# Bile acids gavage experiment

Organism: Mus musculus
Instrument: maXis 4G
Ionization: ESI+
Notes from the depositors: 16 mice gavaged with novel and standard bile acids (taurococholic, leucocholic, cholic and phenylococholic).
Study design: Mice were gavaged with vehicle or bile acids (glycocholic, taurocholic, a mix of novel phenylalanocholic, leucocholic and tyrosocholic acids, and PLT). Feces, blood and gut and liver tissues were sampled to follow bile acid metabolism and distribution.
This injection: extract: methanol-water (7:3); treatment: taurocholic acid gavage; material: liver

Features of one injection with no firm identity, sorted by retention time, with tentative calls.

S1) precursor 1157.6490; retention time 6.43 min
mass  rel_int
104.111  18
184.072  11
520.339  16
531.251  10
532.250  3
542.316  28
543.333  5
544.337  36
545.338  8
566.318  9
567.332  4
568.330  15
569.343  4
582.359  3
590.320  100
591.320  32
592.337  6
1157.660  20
Best ion formula, uncertain: C60H100N2NaO14P2+. Another ion of the same compound would help confirm this. Much of the strong signal is not assigned to this ion.

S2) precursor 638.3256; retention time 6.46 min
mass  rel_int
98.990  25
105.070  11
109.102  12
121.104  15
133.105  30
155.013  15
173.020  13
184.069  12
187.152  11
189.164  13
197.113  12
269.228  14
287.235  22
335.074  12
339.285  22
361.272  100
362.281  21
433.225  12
Best ion formula, uncertain: C29H53NO12P+. A better scan would help confirm this.

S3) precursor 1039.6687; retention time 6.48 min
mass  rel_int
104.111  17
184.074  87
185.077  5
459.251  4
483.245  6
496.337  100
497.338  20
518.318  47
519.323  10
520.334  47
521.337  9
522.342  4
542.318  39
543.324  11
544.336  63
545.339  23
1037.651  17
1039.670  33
Composition C52H101N2O14P2+; not identified further. Another ion of the same compound would help confirm this.

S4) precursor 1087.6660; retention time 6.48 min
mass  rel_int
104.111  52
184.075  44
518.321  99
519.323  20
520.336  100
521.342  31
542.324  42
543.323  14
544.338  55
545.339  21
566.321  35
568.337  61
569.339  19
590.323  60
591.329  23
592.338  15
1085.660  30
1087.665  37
Composition C56H101N2O14P2+; not identified further. A better scan would help confirm this. Much of the strong signal is not assigned to this ion.

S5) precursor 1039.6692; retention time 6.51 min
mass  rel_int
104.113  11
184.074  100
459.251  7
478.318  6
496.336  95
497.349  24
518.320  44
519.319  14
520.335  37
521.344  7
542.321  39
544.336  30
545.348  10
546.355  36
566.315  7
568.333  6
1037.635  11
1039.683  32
Probably LPC 18:2, C26H50NO7P, as [2M+H]+. Another ion of the same compound would help confirm this. (p = 0.71).
Annotated peaks: 184.074: C5H15NO4P+; 478.318: C27H44NO6+; 1039.683: C52H101N2O14P2+ (precursor)

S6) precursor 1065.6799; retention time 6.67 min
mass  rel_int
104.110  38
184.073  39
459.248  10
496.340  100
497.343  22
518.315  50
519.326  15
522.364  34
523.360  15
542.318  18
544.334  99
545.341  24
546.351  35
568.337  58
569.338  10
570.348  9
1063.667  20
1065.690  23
Composition C52H104N2NaO14P2+; not identified further. A better scan would help confirm this. Much of the strong signal is not assigned to this ion.

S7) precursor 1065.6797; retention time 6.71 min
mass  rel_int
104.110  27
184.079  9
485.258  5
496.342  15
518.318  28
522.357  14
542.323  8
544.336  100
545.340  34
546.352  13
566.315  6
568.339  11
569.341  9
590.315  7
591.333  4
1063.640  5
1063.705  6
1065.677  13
Composition C52H104N2NaO14P2+; not identified further. Much of the strong signal is not assigned to this ion.

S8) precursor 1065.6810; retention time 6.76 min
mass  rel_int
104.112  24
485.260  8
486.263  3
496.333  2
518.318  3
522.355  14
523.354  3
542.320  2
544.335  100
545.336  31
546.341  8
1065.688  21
Composition C52H104N2NaO14P2+; not identified further. Much of the strong signal is not assigned to this ion.

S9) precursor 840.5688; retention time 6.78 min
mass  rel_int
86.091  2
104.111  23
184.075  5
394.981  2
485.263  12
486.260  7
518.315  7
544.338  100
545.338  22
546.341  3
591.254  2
Tentatively the lipid PC 36:2;O2 (C44H84NO10P, [M+Na]+). Another ion of the same compound would help confirm this. (p = 0.64).
Annotated peaks: 184.075: C12H10NO+; 486.260: C22H42NNaO7P+; 544.338: C26H52NNaO7P+

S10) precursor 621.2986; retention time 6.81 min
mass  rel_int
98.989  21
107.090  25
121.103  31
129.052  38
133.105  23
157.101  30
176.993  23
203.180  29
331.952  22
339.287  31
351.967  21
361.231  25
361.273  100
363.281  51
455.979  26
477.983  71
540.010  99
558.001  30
Composition C29H50O12P+; not identified further. A better scan would help confirm this. Much of the strong signal is not assigned to this ion.

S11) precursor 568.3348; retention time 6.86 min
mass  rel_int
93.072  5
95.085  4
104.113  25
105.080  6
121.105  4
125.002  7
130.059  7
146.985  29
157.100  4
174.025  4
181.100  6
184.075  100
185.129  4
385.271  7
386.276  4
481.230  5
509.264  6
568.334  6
Probably LPC 22:6, C30H50NO7P, as [M+H]+. (p = 0.76).
Annotated peaks: 146.985: C4H4O4P+; 181.100: C7H18O3P+; 184.075: C12H10NO+; 385.271: C18H42O6P+ loss of C12H9NO; 568.334: C30H51NO7P+ (precursor)

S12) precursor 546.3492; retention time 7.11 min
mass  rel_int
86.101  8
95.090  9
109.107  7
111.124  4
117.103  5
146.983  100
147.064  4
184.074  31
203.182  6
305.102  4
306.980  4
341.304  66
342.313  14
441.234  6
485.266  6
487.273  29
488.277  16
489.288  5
Best ion formula, uncertain: C26H54NNaO7P+. A better scan would help confirm this.

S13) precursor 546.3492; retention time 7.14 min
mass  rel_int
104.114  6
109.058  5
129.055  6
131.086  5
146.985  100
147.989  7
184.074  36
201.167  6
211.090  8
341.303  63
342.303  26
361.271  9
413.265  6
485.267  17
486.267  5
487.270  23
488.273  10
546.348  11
Ion C26H54NNaO7P+, likely [M+Na]+ of C26H54NO7P; structure open. Class: Glycerophospholipids. A better scan would help confirm this. (p = 0.81).
Annotated peaks: 129.055: C6H9O3+; 131.086: C10H11+; 146.985: C4H4O4P+; 546.348: C26H54NNaO7P+ (precursor)

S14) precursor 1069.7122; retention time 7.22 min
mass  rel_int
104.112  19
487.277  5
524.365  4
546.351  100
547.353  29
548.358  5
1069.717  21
Best ion formula, uncertain: C52H108N2NaO14P2+. Another ion of the same compound would help confirm this. Much of the strong signal is not assigned to this ion.

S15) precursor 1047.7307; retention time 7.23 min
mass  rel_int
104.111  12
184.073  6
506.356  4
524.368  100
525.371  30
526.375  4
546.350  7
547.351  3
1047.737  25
Composition C52H109N2O14P2+; not identified further. Much of the strong signal is not assigned to this ion.
